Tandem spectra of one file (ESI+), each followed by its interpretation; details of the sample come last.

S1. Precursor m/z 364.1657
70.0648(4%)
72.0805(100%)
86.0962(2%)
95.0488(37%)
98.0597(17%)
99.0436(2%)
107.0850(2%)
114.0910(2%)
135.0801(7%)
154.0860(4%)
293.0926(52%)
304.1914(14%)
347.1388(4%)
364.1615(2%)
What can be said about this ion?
Best ion formula, uncertain: C21H22N3O3+. Observed at 257 s.
Assigned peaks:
  364.1615 C21H22N3O3+ precursor
  293.0926 C17H13N2O3+ (C4H9N lost)
  135.0801 C9H11O+
  98.0597 C5H8NO+
  95.0488 C6H7O+
  72.0805 C4H10N+
  70.0648 C4H8N+
Candidates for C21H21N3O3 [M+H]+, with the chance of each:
  Cc1cccc(NC(=O)Cc2noc3ccccc23)c1C(=O)N1CCCC1 0.09
  CN(C)CCOC(=O)c1ccccc1N=Nc1c(O)ccc2ccccc12 0.06
  Protuboxepin B, CC(C)C1NC(=O)C(Cc2ccccc2)n2c1nc1c(c2=O)C=CC=CO1 0.03
  something else 0.82

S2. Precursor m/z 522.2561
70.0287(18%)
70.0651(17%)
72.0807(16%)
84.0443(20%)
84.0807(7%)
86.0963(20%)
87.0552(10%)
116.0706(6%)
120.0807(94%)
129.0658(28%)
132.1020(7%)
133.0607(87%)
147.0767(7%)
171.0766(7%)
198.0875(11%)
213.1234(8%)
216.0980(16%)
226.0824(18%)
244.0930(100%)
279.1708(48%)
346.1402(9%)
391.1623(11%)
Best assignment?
Best ion formula, uncertain: C24H36N5O8+. This ion alone may not settle the call. Observed at 256 s.
Assigned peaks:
  391.1623 C18H23N4O6+
  346.1402 C17H20N3O5+
  279.1708 C15H23N2O3+
  244.0930 C9H14N3O5+
  226.0824 C9H12N3O4+
  216.0980 C8H14N3O4+
  213.1234 C10H17N2O3+
  198.0875 C8H12N3O3+
  171.0766 C7H11N2O3+
  147.0767 C5H11N2O3+
  133.0607 C4H9N2O3+
  132.1020 C6H14NO2+
  129.0658 C5H9N2O2+
  120.0807 C8H10N+
  116.0706 C5H10NO2+
  87.0552 C3H7N2O+
  86.0963 C5H12N+
  84.0807 C5H10N+
  84.0443 C4H6NO+
  72.0807 C4H10N+
  70.0651 C4H8N+
  70.0287 C3H4NO+

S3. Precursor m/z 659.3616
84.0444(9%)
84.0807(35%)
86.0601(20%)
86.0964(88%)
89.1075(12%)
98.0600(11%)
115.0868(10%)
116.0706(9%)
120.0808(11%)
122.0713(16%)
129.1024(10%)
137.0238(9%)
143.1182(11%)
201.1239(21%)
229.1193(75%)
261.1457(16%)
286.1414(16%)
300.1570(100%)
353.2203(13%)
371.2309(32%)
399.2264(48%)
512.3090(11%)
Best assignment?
Fragments with one fitting formula: 143.1182 C7H15N2O+, 129.1024 C6H13N2O+, 122.0713 C6H8N3+, 120.0808 C8H10N+, 116.0706 C5H10NO2+, 115.0868 C5H11N2O+, 98.0600 C5H8NO+, 89.1075 C4H13N2+, 86.0964 C5H12N+, 86.0601 C4H8NO+, 84.0807 C5H10N+, 84.0444 C4H6NO+. Observed at 257 s.

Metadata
Organism: Burkholderia
Acquired on: Orbitrap ID-X
Method: Orbitrap ID-X LC-MS/MS
Extract: XAD resin
Study: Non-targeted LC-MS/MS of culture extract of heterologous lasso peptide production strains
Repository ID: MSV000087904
